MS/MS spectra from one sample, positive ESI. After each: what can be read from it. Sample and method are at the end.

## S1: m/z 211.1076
57.034 1%;
61.040 1%;
67.054 1% = C5H7+;
69.070 1% = C5H9+;
70.065 25% = C4H8N+;
79.054 1% = C6H7+;
81.070 3% = C6H9+;
83.086 1% = C6H11+;
86.060 15% = C4H8NO+;
91.054 1% = C7H7+;
93.070 2% = C7H9+;
95.049 1% = C6H7O+;
95.086 2% = C7H11+;
98.060 6% = C5H8NO+;
105.070 3% = C8H9+;
107.086 1% = C8H11+;
109.065 1% = C7H9O+;
110.060 3% = C6H8NO+;
111.044 1%;
114.055 7% = C5H8NO2+ (C5H7NO lost);
119.085 2% = C9H11+ (CH4N2O3 lost);
121.101 1%;
123.117 1%;
133.101 4%;
137.096 1% = C9H13O+ (CH2N2O2 lost);
147.117 5%;
150.091 2% = C9H12NO+ (CH3NO2 lost);
151.112 3%;
164.082 1%;
165.127 2%;
166.123 5%;
168.947 1%;
175.112 2%;
193.122 3%;
194.092 1%;
211.108 100% = precursor
Annotation: [M+H]+ of C10H14N2O3; a weak lead is Cyclic-Pro-hyp, O=C1C2CC(O)CN2C(=O)C2CCCN12 or something close to it. Likely class: Carboxylic acids and derivatives. (p = 0.50). Observed at 3.5 min.
Chance of each structure for C10H14N2O3 [M+H]+: Cyclic-Pro-hyp, O=C1C2CC(O)CN2C(=O)C2CCCN12, p=33%; not listed, p=67%

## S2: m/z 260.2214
61.040 74%;
67.055 17% = C5H7+;
69.070 28% = C5H9+;
81.070 42% = C6H9+;
83.085 14% = C6H11+;
93.070 26% = C7H9+;
95.085 40% = C7H11+;
97.065 15% = C6H9O+;
105.070 24% = C8H9+;
107.085 22% = C8H11+;
109.101 23% = C8H13+;
117.070 9% = C9H9+;
119.085 28% = C9H11+;
121.101 19% = C9H13+;
123.080 14% = C8H11O+;
131.085 24% = C10H11+;
133.101 22% = C10H13+;
135.117 16% = C10H15+;
137.096 23% = C9H13O+;
145.101 21%;
147.117 26% = C11H15+;
159.116 24%;
161.132 21% = C12H17+ (C2H13NO3 lost);
165.090 14%;
177.128 29%;
189.054 21%;
189.164 15% = C14H21+ (H9NO3 lost);
205.123 16%;
207.138 17%;
224.201 89% = C14H26NO+ (2 H2O lost);
242.081 18%;
242.121 25%;
242.211 100% = C14H28NO2+ (H2O lost);
243.138 14%;
243.159 16%;
260.221 54% = precursor
Annotation: Ion formula probably C14H30NO3+. (p = 0.84). Observed at 3.6 min.

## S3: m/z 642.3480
76.039 28% = C2H6NO2+;
81.070 6% = C6H9+;
85.065 5% = C5H9O+;
93.070 5% = C7H9+;
95.086 5% = C7H11+;
105.070 4% = C8H9+;
107.085 6% = C8H11+;
119.085 4% = C9H11+;
131.085 5% = C10H11+;
133.101 5% = C10H13+;
135.117 5% = C10H15+;
145.101 5% = C11H13+;
147.117 5% = C11H15+;
157.101 4% = C12H13+;
158.081 14% = C7H12NO3+;
159.117 13% = C12H15+;
161.133 6% = C12H17+;
171.117 5% = C13H15+;
185.132 5% = C14H17+;
197.132 4% = C15H17+;
199.148 11% = C15H19+;
209.132 23% = C16H17+;
211.148 8% = C16H19+;
213.164 12% = C16H21+;
223.149 5% = C17H19+;
225.163 5% = C17H21+;
227.143 18% = C16H19O+;
227.178 6%;
319.242 35% = C24H31+;
337.252 59% = C24H33O+;
338.255 6%;
355.263 5% = C24H35O2+;
412.284 100% = C26H38NO3+;
413.288 12%;
430.295 27% = C26H40NO4+;
448.304 5% = C26H42NO5+
Annotation: [M+H]+ of C32H51NO12; a weak lead is CC(CCC(=O)NCC(=O)O)C1CCC2C3C(O)CC4CC(OC5OC(C(=O)O)C(O)C(O)C5O)CCC4(C)C3CC(O)C12C or something close to it. (p = 0.52). Observed at 3.6 min.
Chance of each structure for C32H51NO12 [M+H]+: CC(CCC(=O)NCC(=O)O)C1CCC2C3C(O)CC4CC(OC5OC(C(=O)O)C(O)C(O)C5O)CCC4(C)C3CC(O)C12C, p=19%; CC(CCC(=O)NCC(=O)O)C1CCC2C3CCC4CC(OC5OC(C(=O)O)C(O)C(O)C5O)CC(O)C4(C)C3CC(O)C12C, p=4%; CC(CCC(=O)NCC(=O)O)C1CCC2C3C(O)CC4CC(O)CCC4(C)C3CC(OC3OC(C(=O)O)C(O)C(O)C3O)C12C (in silico), p=3%; not listed, p=74%

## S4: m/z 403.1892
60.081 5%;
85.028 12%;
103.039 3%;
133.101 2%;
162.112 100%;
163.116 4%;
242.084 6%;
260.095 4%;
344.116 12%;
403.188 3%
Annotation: Mass differences fit C3H9N to 344.116. Formula candidates: C18H31N2O6S+ (score 0.69, explains 95%). The first would be C18H30N2O6S as [M+H]+. Under C18H31N2O6S+: fragments: 344.116 C15H22NO6S+, 242.084 C11H16NO3S+, 162.112 C7H16NO3+, 85.028 C4H5O2+, 60.081 C3H10N+. Observed at 3.6 min.

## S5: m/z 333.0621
61.040 8%;
67.054 5% = C5H7+;
69.070 5% = C5H9+;
79.054 6% = C6H7+;
81.070 7% = C6H9+;
85.028 15% = C4H5O2+;
86.096 4%;
91.054 6% = C7H7+;
93.070 6% = C7H9+;
95.085 8% = C7H11+;
105.070 7% = C8H9+;
107.085 9% = C8H11+;
109.101 6% = C8H13+;
119.086 13% = C9H11+;
121.101 6% = C9H13+;
131.086 4% = C10H11+;
133.101 5% = C10H13+;
135.117 4%;
137.096 15% = C9H13O+;
147.117 6%;
149.059 6% = C9H9O2+;
149.096 7% = C10H13O+;
157.101 5%;
165.091 4% = C10H13O2+;
167.106 5%;
171.117 8%;
173.133 4%;
175.112 5%;
189.127 6%;
201.111 7% = C9H14N4Na+;
213.112 7%;
217.122 7%;
219.138 10%;
237.148 4%;
315.144 5%;
333.062 100% = precursor
Annotation: Likely Sulfadimethoxine, COc1cc(NS(=O)(=O)c2ccc(N)cc2)nc(OC)n1 (C12H14N4O4S, [M+Na]+). This ion alone may not settle the call. (p = 0.73). Observed at 3.6 min.

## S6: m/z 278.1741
57.070 4% = C4H9+;
67.054 3%;
69.070 10% = C5H9+;
79.054 4% = C6H7+;
81.070 7% = C6H9+;
86.096 100% = C5H12N+;
91.054 4% = C7H7+;
93.070 6% = C7H9+;
95.085 4%;
105.070 5% = C8H9+;
107.085 5% = C8H11+;
109.101 4%;
112.076 8% = C6H10NO+;
119.085 4% = C9H11+;
121.101 3%;
125.132 3%;
131.085 3%;
133.101 7% = C10H13+;
135.117 10% = C10H15+;
145.101 3%;
149.060 6% = C9H9O2+;
157.101 3%;
159.117 4% = C12H15+;
161.132 4% = C12H17+;
163.075 3%;
165.091 36% = C10H13O2+;
168.138 9% = C10H18NO+;
193.086 4% = C11H13O3+ (C5H11N lost);
213.127 3%;
215.143 3%;
219.138 4% = C14H19O2+ (C2H5NO lost);
243.137 5%;
259.133 5%;
261.147 5%;
265.118 3%;
278.174 53% = precursor
Annotation: C16H24NO3+; most likely C16H23NO3 as [M+H]+. No structure assigned. (p = 0.75). Observed at 3.6 min.

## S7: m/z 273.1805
57.070 13% = C4H9+ from *CCCC;
61.040 2%;
67.055 3%;
76.039 4% = C2H6NO2+;
81.070 4% = C6H9+;
83.060 14% = C4H7N2+;
84.044 25% = C4H6NO+;
91.054 6% = C7H7+;
93.070 2%;
95.085 5% = C7H11+;
101.071 8% = C4H9N2O+;
107.049 3%;
107.085 3%;
109.101 3%;
119.085 3%;
121.065 2%;
125.071 3%;
127.112 7% = C8H15O+ from *C(=O)CCCCCCC;
129.066 36% = C5H9N2O2+;
130.050 100% = C5H8NO3+ from *C(CCC(N)=O)C(=O)O;
131.050 3%;
133.101 2%;
135.080 4%;
144.138 13% = C8H18NO+ from *NC(=O)CCCCCCC;
147.076 32% = C5H11N2O3+ from *NC(CCC(N)=O)C(=O)O;
159.117 3%;
161.132 6% = C12H17+;
173.133 4%;
179.143 4%;
184.112 18% = C13H14N+ (H11NO4 lost);
191.143 3%;
201.127 6%;
219.138 11%;
227.119 2%;
230.117 27%;
237.148 3%
Annotation: Likely N-octanoylglutamine, CCCCCCCC(=O)NC(CCC(N)=O)C(=O)O (C13H24N2O4, [M+H]+). Likely class: Carboxylic acids and derivatives. (p = 0.71). Observed at 3.6 min.
Chance of each structure for C13H24N2O4 [M+H]+: N-octanoylglutamine, CCCCCCCC(=O)NC(CCC(N)=O)C(=O)O, p=71%; not listed, p=29%

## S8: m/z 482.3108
76.039 28% = C2H6NO2+;
81.070 9% = C6H9+;
85.028 12% = C4H5O2+;
95.086 12% = C7H11+;
97.065 33% = C6H9O+;
109.065 29% = C7H9O+;
122.096 20% = C8H12N+;
141.018 16% = C6H5O4+;
145.101 17% = C11H13+;
157.101 15% = C12H13+;
158.081 14% = C7H12NO3+;
159.117 10% = C12H15+;
164.106 9% = C10H14NO+;
180.102 11% = C10H14NO2+;
182.117 38% = C10H16NO2+;
197.132 11% = C15H17+;
199.148 10% = C15H19+;
209.133 42% = C16H17+;
211.148 15% = C16H19+;
225.163 11% = C17H21+;
227.143 25% = C16H19O+;
235.148 17% = C18H19+;
247.180 23%;
251.179 11% = C19H23+;
253.158 15% = C18H21O+;
269.190 23%;
270.193 11%;
305.210 64% = C19H29O3+;
306.213 31%;
307.196 12%;
317.226 45% = C24H29+;
335.237 100% = C24H31O+;
336.240 12%;
353.248 14% = C24H33O2+;
410.269 54% = C26H36NO3+ (H8O4 lost);
428.280 22% = C26H38NO4+ (3 H2O lost)
Annotation: C26H44NO7+; most likely C26H43NO7 as [M+H]+. No structure assigned. This scan alone may not settle the call. (p = 0.89). Observed at 3.6 min.

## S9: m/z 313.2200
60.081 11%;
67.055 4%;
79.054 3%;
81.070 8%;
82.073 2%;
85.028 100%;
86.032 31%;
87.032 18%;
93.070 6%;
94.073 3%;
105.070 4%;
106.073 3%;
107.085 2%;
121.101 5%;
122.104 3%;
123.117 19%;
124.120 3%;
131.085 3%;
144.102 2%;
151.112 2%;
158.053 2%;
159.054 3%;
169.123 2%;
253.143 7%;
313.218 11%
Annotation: A weak lead: CAR 10:2, C17H29NO4, [M+H]+. The selected precursor is its M+1 isotope peak. (p = 0.64). Observed at 3.6 min.

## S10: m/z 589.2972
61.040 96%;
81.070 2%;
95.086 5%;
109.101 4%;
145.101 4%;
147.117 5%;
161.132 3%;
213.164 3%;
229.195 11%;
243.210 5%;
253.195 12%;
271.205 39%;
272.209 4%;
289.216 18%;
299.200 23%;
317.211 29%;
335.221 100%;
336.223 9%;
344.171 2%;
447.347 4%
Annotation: Small ions: 147.117 C11H15+, 95.086 C7H11+. Formula candidates: C27H45N2O12+ (score 0.14, explains 91%). Observed at 3.7 min.

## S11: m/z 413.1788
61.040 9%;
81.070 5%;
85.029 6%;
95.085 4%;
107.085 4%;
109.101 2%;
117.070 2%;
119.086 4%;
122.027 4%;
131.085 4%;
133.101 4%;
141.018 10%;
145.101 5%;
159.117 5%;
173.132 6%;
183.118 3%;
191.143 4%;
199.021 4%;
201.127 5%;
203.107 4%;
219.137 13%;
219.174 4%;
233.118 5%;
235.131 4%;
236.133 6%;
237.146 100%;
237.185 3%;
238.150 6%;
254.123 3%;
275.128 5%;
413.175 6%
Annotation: Mass differences fit C6H8O6 to 237.146. Small ions: 173.132 C13H17+, 159.117 C12H15+, 85.029 C4H5O2+. Observed at 3.7 min.

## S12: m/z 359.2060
60.081 15%;
67.054 8% = C5H7+;
79.054 7% = C6H7+;
81.070 15% = C6H9+;
85.028 100% = C4H5O2+;
86.032 7%;
93.070 15% = C7H9+;
95.086 18% = C7H11+;
105.070 7% = C8H9+;
107.085 7% = C8H11+;
119.085 9% = C9H11+;
121.065 12% = C8H9O+;
121.101 26% = C9H13+;
123.080 8% = C8H11O+;
131.085 7% = C10H11+;
135.080 7% = C9H11O+;
137.133 7% = C10H17+;
149.096 6% = C10H13O+;
161.132 10% = C12H17+;
165.091 6% = C10H13O2+;
167.106 8% = C10H15O2+;
179.143 6% = C12H19O+;
203.107 7%;
219.138 7%;
221.117 9%;
237.149 8% = C14H21O3+;
241.159 6% = C17H21O+;
249.148 8% = C15H21O3+;
251.143 7%;
255.159 7% = C14H23O4+;
259.169 9% = C17H23O2+;
267.158 8% = C15H23O4+ (C3H8O3 lost);
269.154 16% = C18H21O2+ (H10O5 lost);
287.163 25% = C18H23O3+ (H8O4 lost);
305.174 25% = C18H25O4+ (3 H2O lost);
323.182 6%
Annotation: C18H31O7+; most likely C18H30O7 as [M+H]+. No structure assigned. (p = 0.81). Observed at 3.7 min.

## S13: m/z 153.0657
56.965 1%;
61.040 1%;
68.008 1%;
69.034 1% = C4H5O+ (C3H4N2O lost);
71.049 1% = C4H7O+ (C3H2N2O lost);
77.013 3% = C4HN2+ (C3H8O2 lost);
79.054 1% = C6H7+ (CH2N2O2 lost);
80.050 1% = C5H6N+ (C2H3NO2 lost);
86.018 2%;
88.023 1%;
89.023 1%;
93.070 3%;
100.029 1%;
107.049 1%;
107.085 2%;
108.044 1% = C6H6NO+ (CH3NO lost);
108.089 1%;
109.076 1% = C6H9N2+ (CO2 lost);
109.101 1%;
110.060 3% = C6H8NO+ (HNCO lost);
111.080 1%;
122.024 1% = C6H4NO2+ (CH5N lost);
124.076 1%;
125.071 1% = C6H9N2O+ (CO lost);
126.055 4% = C6H8NO2+ (HCN lost);
126.091 1%;
135.055 1% = C7H7N2O+ (H2O lost);
135.080 1%;
136.039 3% = C7H6NO2+ (NH3 lost);
136.076 1%;
153.066 100% = precursor
Annotation: Likely N1-Methyl-2-pyridone-5-carboxamide, Cn1cc(C(N)=O)ccc1=O (C7H8N2O2, [M+H]+). (p = 0.84). Observed at 3.7 min.
Chance of each structure for C7H8N2O2 [M+H]+: N1-Methyl-2-pyridone-5-carboxamide, Cn1cc(C(N)=O)ccc1=O, p=84%; not listed, p=16%

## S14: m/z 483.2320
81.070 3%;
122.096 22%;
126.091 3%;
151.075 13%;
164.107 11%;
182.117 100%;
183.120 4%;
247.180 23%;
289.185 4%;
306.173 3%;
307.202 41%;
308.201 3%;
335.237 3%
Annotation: Mass differences fit C6H8O6 to 307.202. Small ions: 164.107 C10H14NO+, 122.096 C8H12N+. Observed at 3.7 min.

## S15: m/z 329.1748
55.055 5% = C4H7+;
60.081 16%;
61.040 5%;
67.055 15% = C5H7+;
79.054 5% = C6H7+;
81.070 18% = C6H9+;
85.028 45% = C4H5O2+;
93.070 7% = C7H9+;
95.085 9% = C7H11+;
97.101 6% = C7H13+;
105.070 7% = C8H9+;
107.085 9% = C8H11+;
109.101 24% = C8H13+;
119.086 7% = C9H11+;
121.101 8% = C9H13+;
123.044 5% = C7H7O2+;
123.117 13% = C9H15+;
125.096 7% = C8H13O+;
127.112 11% = C8H15O+;
131.086 7% = C10H11+;
133.101 8% = C10H13+;
137.060 7% = C8H9O2+;
141.127 7% = C9H17O+;
145.101 10% = C11H13+;
149.096 7% = C10H13O+;
151.112 5% = C10H15O+;
163.112 5% = C11H15O+;
173.096 5% = C12H13O+;
229.159 9% = C16H21O+;
247.169 9% = C16H23O2+ (C4H2O2 lost);
257.153 8% = C17H21O2+ (C3H4O2 lost);
275.164 22% = C17H23O3+ (C3H2O lost);
275.199 5%;
293.146 6%;
293.175 6%;
329.174 100% = precursor
Annotation: C20H25O4+; most likely C20H24O4 as [M+H]+. No structure assigned. This scan alone may not settle the call. (p = 0.73). Observed at 3.7 min.

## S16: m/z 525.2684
81.070 15% = C6H9+;
85.028 15% = C4H5O2+;
93.070 7% = C7H9+;
95.085 18% = C7H11+;
105.070 6% = C8H9+;
107.086 8% = C8H11+;
109.101 8% = C8H13+;
113.023 6% = C5H5O3+;
114.066 13%;
121.101 7% = C9H13+;
141.018 40% = C6H5O4+;
147.117 7% = C11H15+;
149.132 6% = C11H17+;
157.101 6% = C12H13+;
159.029 17% = C6H7O5+;
159.116 6% = C12H15+;
161.096 18% = C11H13O+;
161.133 6% = C12H17+;
173.096 6% = C12H13O+;
175.111 12% = C12H15O+;
203.070 24% = C12H11O3+;
209.132 6% = C16H17+;
237.080 8%;
253.196 39%;
269.190 7% = C19H25O+;
271.206 61% = C19H27O+;
283.204 18% = C20H27O+;
287.200 7% = C19H27O2+;
288.160 21%;
289.162 5%;
295.204 20% = C21H27O+;
313.216 34% = C21H29O2+;
331.226 100% = C21H31O3+;
349.198 48%;
349.238 58% = C21H33O4+;
350.240 6%
Annotation: C27H41O10+; most likely C27H40O10 as [M+H]+. No structure assigned. (p = 0.78). Observed at 3.7 min.
Chance of each structure for C27H40O10 [M+H]+: CC12CC(=O)C3C(CCC4CC(O)CCC43C)C1CCC2C(=O)COC1OC(C(=O)O)C(O)C(O)C1O, p=28%; not listed, p=72%

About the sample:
Organism: Homo sapiens
Mass spectrometer: Q Exactive
Sample: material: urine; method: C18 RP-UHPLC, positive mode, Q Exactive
Dataset: IIN - Seed Urine Data
Tags: Urine, Diabetes, Human
Accession: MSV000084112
